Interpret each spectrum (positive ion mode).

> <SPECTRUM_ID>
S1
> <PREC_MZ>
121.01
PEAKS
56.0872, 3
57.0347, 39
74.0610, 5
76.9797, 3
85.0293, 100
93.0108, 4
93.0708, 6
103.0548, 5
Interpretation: Unknown. RT 8.3 min.

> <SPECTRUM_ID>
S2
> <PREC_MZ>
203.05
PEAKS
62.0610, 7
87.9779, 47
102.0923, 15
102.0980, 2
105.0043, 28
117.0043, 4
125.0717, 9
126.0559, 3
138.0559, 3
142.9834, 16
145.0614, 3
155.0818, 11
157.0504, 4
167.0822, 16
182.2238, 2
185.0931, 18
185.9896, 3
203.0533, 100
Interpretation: By mass alone: 145.0614 C5H9N2O3+, 125.0717 C6H9N2O+, 62.0610 C2H8NO+. RT 8.3 min.

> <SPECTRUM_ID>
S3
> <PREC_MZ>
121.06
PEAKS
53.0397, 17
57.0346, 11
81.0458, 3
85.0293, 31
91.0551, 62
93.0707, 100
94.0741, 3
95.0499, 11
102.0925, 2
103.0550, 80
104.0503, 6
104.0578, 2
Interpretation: Unknown. RT 8.3 min.

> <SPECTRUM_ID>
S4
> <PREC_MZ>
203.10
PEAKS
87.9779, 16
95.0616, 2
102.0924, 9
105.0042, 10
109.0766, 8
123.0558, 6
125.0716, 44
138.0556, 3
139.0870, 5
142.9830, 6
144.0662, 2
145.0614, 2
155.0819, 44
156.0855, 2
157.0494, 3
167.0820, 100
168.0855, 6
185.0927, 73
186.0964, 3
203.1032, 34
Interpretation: By mass alone: 102.0924 C5H12NO+. RT 8.3 min.

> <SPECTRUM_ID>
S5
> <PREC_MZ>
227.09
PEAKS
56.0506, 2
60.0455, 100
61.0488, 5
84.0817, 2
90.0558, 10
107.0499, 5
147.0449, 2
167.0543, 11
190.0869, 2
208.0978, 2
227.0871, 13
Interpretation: By mass alone: 90.0558 C3H8NO2+, 60.0455 C2H6NO+. RT 8.4 min.

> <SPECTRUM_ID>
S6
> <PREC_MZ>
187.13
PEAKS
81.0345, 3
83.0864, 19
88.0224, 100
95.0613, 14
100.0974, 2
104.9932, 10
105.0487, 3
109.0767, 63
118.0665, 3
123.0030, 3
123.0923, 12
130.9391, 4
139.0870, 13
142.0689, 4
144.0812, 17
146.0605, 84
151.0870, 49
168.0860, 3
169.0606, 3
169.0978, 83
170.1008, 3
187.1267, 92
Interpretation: Unassigned. RT 8.4 min.

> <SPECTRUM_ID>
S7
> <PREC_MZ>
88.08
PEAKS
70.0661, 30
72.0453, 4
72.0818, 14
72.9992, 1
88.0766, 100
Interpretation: Unassigned. RT 8.4 min.

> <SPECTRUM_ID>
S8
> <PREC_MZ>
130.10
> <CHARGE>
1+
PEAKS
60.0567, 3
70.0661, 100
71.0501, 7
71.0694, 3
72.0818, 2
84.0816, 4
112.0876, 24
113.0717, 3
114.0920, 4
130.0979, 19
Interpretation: By mass alone: 71.0501 C4H7O+, 70.0661 C4H8N+. Often a marker: 70.0661 (proline immonium); isomers are possible. RT 8.4 min.

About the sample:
Acquired on: Q Exactive
Preparation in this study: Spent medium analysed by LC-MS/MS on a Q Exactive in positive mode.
Method: Q Exactive, positive mode, LC-MS/MS
Treatment: no bacteria (control)
Material: spent medium
Run type: medium control
Title: Avena isolates exudates uptake
Repository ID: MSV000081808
